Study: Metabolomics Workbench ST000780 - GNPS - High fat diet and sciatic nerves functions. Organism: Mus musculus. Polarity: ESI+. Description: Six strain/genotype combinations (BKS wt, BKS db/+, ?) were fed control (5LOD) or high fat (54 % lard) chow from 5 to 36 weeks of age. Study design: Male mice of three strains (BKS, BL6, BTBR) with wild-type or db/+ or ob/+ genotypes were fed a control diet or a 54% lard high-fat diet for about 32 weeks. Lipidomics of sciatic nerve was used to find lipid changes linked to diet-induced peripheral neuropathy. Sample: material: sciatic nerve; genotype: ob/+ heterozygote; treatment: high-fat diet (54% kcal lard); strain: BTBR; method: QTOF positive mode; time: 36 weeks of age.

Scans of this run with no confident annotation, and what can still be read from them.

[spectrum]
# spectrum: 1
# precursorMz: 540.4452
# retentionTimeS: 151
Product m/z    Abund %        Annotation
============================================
89.0604        6
133.0860       12
177.1124       7
221.1369       2
239.1486       2
283.1779       2
327.2022       49             C14H31O8+
480.2040       1
523.4194       11             C28H59O8+ (loss of NH3)
540.4465       100            C28H62NO8+ (precursor)
Assignment: C28H62NO8+; most likely C28H58O8 as [M+NH4]+. No structure assigned.
Ranked candidates for C28H58O8 [M+NH4]+: CCCCCCCCCCCCCCOCCOCCOCCOCCOCCOCCOCCO 26% | CCCCCCCCCCCCC(C)OCCOCCOCCOCCOCCOCCOCCO (in silico) 6% | not listed 68%

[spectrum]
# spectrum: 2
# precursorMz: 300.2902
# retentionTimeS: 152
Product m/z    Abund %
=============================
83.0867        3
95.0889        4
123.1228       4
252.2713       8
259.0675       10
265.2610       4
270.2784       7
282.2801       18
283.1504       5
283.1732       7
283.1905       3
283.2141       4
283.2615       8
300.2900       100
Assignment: The ion is C18H38NO2+.

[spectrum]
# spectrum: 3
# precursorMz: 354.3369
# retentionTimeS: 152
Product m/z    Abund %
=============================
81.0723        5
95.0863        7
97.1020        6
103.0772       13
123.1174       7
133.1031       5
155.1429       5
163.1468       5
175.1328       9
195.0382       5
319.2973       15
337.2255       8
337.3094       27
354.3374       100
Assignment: Best ion formula, uncertain: C22H44NO2+.

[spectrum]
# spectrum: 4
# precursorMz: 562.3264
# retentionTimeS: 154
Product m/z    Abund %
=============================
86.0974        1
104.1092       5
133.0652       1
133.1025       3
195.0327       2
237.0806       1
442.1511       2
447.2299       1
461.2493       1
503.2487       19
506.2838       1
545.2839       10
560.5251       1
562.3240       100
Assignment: The ion is C26H54KNO7P+. This ion alone may not settle the call.

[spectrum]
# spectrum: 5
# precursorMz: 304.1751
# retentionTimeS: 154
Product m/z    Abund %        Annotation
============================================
69.0347        4
113.0610       100            C6H9O2+ (loss of C8H17NO4)
262.9769       2
287.1519       11
304.1779       13             C14H26NO6+ (precursor)
Assignment: Best ion formula, uncertain: C14H26NO6+. The call may need more than this one scan.
Ranked candidates for C14H22O6 [M+NH4]+: C=C(C)C(=O)OCCOCCOCCOC(=O)C(=C)C 38% | not listed 62%

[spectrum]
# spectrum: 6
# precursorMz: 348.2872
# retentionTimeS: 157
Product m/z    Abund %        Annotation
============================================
57.0709        5              C4H9+
71.0871        5
81.0717        3
85.1020        3
95.0868        3
109.1029       3
113.0613       4
123.1190       2
239.2383       29             C16H31O+ (loss of C4H8NNaO)
257.2458       8
276.8964       3
313.2736       100
331.2834       44
348.2900       52             C20H39NNaO2+ (precursor)
Assignment: A weak lead: NAE 18:1, C20H39NO2, [M+Na]+. This ion alone may not settle the call.

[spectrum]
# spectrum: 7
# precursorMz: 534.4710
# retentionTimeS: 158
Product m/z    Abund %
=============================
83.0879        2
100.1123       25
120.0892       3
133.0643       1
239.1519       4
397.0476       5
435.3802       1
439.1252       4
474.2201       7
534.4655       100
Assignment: Candidate ion formulas, none certain: C30H64NO6+ 0.23. By mass alone: 100.1123 C6H14N+.

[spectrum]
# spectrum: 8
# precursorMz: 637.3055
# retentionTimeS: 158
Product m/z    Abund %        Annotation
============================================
337.0233       6              C11H15O8P2+
393.0848       6              C15H23O8P2+
469.1197       4              C21H27O8P2+ (loss of C12H24)
525.1761       18
581.2410       64             C29H43O8P2+ (loss of C4H8)
637.3026       100            C33H51O8P2+ (precursor)
Assignment: Best ion formula, uncertain: C33H51O8P2+. This ion alone may not settle the call.

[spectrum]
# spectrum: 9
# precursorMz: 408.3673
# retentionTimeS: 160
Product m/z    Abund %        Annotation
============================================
89.0607        17
133.0862       19
149.0228       3
151.0963       4              C6H15O4+
177.1116       6
195.1230       100            C8H19O5+
391.3422       56             C22H47O5+ (loss of NH3)
408.3687       33             C22H50NO5+ (precursor)
Assignment: Tentatively 2-[2-[2-(2-tetradecoxyethoxy)ethoxy]ethoxy]ethanol, CCCCCCCCCCCCCCOCCOCCOCCOCCO or a related isomer (C22H46O5, [M+NH4]+). Class: Organooxygen compounds.
Ranked candidates for C22H46O5 [M+NH4]+: 2-[2-[2-(2-tetradecoxyethoxy)ethoxy]ethoxy]ethanol, CCCCCCCCCCCCCCOCCOCCOCCOCCO 51% | not listed 49%

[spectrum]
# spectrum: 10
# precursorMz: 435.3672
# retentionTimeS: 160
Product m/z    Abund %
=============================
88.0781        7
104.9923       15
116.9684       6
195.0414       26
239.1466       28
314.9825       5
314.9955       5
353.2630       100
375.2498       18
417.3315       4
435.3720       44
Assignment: The ion is C24H51O6+. This scan alone may not settle the call.

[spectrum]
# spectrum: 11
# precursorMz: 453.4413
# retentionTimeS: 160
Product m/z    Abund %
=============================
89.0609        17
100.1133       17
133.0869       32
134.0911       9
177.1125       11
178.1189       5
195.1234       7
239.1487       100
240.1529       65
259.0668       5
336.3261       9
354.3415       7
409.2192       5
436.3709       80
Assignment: By mass alone: 133.0869 C6H13O3+, 100.1133 C6H14N+, 89.0609 C4H9O2+. Commonly read as 133.0869 (polyethylene glycol unit), 89.0609 (polyethylene glycol unit), though other structures fit.

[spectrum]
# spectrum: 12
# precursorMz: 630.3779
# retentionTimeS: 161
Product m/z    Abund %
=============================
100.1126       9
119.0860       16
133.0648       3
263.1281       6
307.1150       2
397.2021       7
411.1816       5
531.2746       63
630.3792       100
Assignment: By mass alone: 119.0860 C9H11+, 100.1126 C6H14N+.

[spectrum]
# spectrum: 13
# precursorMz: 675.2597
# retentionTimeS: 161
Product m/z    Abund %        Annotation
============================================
267.1246       18             C14H19O5+
268.1270       15             C21H16+•
323.1857       25             C18H27O5+
324.1929       23             C18H28O5+•
433.1864       12
434.1892       12
472.2432       17
490.2513       23
527.2948       15
528.3044       36             C31H45O5P+•
545.3126       22
546.3136       49
602.3785       22
675.2607       100            C33H50KO8P2+ (precursor)
Assignment: Best ion formula, uncertain: C33H50KO8P2+. This ion alone may not settle the call.

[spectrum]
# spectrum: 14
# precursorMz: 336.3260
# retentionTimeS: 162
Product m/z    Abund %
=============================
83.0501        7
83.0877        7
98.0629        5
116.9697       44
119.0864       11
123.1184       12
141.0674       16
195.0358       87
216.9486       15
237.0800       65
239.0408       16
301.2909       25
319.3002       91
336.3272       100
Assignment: Best ion formula, uncertain: C22H42NO+. This scan alone may not settle the call.

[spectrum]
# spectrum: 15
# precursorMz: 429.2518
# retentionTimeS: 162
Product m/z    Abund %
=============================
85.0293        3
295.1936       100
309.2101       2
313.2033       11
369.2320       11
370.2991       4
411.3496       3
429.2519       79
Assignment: Candidate ion formulas, none certain: C28H33N2O2+ 0.80. If right, neutral C28H32N2O2, [M+H]+. Losses from the precursor: C2H4O2 to 369.2320.

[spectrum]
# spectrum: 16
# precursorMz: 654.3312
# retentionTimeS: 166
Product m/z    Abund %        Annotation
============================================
337.0242       4
393.0860       4              C15H23O8P2+
469.1166       3
525.1797       14             C25H35O8P2+ (loss of C8H19N)
581.2410       45             C29H43O8P2+ (loss of C4H11N)
637.3024       100            C33H51O8P2+ (loss of NH3)
654.3299       15             C33H54NO8P2+ (precursor)
Assignment: [M+NH4]+ of C33H50O8P2; best candidate, uncertain: CC(C)(C)c1ccc(OP2(=O)OCC3(CO2)COP(=O)(Oc2ccc(C(C)(C)C)cc2C(C)(C)C)OC3)c(C(C)(C)C)c1.
Ranked candidates for C33H50O8P2 [M+NH4]+: CC(C)(C)c1ccc(OP2(=O)OCC3(CO2)COP(=O)(Oc2ccc(C(C)(C)C)cc2C(C)(C)C)OC3)c(C(C)(C)C)c1 63% | not listed 37%

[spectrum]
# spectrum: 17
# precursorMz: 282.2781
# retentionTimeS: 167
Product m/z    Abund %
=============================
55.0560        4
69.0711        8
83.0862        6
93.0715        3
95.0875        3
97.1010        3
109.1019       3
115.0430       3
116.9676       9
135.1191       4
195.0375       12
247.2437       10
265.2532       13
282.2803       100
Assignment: C18H36NO+; most likely C18H35NO as [M+H]+. No structure assigned.

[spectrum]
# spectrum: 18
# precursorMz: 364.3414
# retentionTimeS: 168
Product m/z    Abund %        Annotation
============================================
89.0607        25
133.0855       8
151.0966       100            C6H15O4+
347.3162       36             C20H43O4+ (loss of NH3)
364.3426       25             C20H46NO4+ (precursor)
Assignment: Likely 2-[2-(2-tetradecoxyethoxy)ethoxy]ethanol, CCCCCCCCCCCCCCOCCOCCOCCO or a close isomer (C20H42O4, [M+NH4]+). Class: Organooxygen compounds.
Ranked candidates for C20H42O4 [M+NH4]+: 2-[2-(2-tetradecoxyethoxy)ethoxy]ethanol, CCCCCCCCCCCCCCOCCOCCOCCO 72% | not listed 28%

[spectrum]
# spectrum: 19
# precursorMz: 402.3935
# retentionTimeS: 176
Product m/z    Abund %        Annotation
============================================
83.0863        13             C6H11+
88.0771        3
100.1127       100            C6H14N+
174.9735       3
283.2646       22
290.0664       9
304.2621       4
310.3080       7
342.0756       5
385.2526       4
385.2742       7
385.3279       4
385.3489       6
402.3930       53             C24H52NO3+ (precursor)
Assignment: The ion is C24H52NO3+. This scan alone may not settle the call.

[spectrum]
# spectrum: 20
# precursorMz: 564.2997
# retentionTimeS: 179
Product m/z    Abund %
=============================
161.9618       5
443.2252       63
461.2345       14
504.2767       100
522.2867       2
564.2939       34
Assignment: Candidate ion formulas, none certain: C30H46NO7S+ 0.08.

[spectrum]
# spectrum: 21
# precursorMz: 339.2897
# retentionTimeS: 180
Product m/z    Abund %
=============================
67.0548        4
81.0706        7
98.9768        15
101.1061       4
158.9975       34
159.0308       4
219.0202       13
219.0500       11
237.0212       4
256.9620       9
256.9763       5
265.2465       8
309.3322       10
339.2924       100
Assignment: By mass alone: 81.0706 C6H9+, 67.0548 C5H7+.

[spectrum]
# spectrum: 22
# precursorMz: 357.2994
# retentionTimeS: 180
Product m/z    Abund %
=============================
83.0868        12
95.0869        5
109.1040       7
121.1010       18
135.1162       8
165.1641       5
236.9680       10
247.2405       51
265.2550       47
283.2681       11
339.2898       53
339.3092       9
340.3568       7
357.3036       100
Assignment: Losses from the precursor: H2O to 339.2898. By mass alone: 165.1641 C12H21+, 121.1010 C9H13+.

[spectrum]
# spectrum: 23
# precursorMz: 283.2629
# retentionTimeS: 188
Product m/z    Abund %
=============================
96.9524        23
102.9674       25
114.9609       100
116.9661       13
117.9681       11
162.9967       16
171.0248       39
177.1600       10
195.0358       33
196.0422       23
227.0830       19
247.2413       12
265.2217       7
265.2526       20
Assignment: The ion is C18H35O2+. Some main peaks are unassigned, so the spectrum may be mixed.

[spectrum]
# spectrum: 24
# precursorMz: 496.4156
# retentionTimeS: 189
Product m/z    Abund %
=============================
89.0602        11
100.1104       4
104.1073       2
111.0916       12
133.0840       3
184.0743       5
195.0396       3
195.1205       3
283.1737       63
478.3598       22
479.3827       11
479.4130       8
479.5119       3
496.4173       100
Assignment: By mass alone: 111.0916 C6H11N2+, 89.0602 C4H9O2+. Commonly read as 89.0602 (polyethylene glycol unit), though other structures fit.

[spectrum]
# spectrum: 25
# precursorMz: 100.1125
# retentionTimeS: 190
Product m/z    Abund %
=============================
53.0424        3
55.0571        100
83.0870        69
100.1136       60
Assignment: The ion is C6H14N+.

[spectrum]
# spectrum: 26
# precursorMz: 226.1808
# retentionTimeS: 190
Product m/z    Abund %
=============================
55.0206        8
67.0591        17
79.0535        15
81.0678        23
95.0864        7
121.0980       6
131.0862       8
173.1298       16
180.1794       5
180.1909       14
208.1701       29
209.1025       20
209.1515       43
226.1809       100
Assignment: The ion is C13H24NO2+. This scan alone may not settle the call.

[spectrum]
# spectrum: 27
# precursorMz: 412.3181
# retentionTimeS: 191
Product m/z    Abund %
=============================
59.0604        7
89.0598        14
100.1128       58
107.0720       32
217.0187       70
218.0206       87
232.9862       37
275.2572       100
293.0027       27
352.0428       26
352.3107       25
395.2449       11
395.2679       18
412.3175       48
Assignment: By mass alone: 100.1128 C6H14N+, 89.0598 C4H9O2+, 59.0604 C2H7N2+.

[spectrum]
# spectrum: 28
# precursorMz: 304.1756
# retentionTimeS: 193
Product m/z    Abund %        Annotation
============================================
69.0353        7
113.0605       100            C6H9O2+ (loss of C8H17NO4)
199.1667       3
287.1511       15             C14H23O6+ (loss of NH3)
304.1754       17             C14H26NO6+ (precursor)
Assignment: Tentatively C=C(C)C(=O)OCCOCCOCCOC(=O)C(=C)C or a related isomer (C14H22O6, [M+NH4]+). Class: Carboxylic acids and derivatives.
Ranked candidates for C14H22O6 [M+NH4]+: C=C(C)C(=O)OCCOCCOCCOC(=O)C(=C)C 47% | not listed 53%

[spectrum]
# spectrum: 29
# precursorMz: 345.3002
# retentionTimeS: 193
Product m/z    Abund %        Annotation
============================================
57.0721        8
71.0865        5              C5H11+
81.0717        4
83.0874        3
85.1023        4              C6H13+
95.0870        6
97.1017        3
109.1025       3
123.1176       3
253.2538       28             C17H33O+ (loss of C3H8O3)
271.2640       8              C17H35O2+ (loss of C3H6O2)
327.2902       100            C20H39O3+ (loss of H2O)
328.0812       17
345.2995       26             C20H41O4+ (precursor)
Assignment: A weak lead: MG 17:0, C20H40O4, [M+H]+.
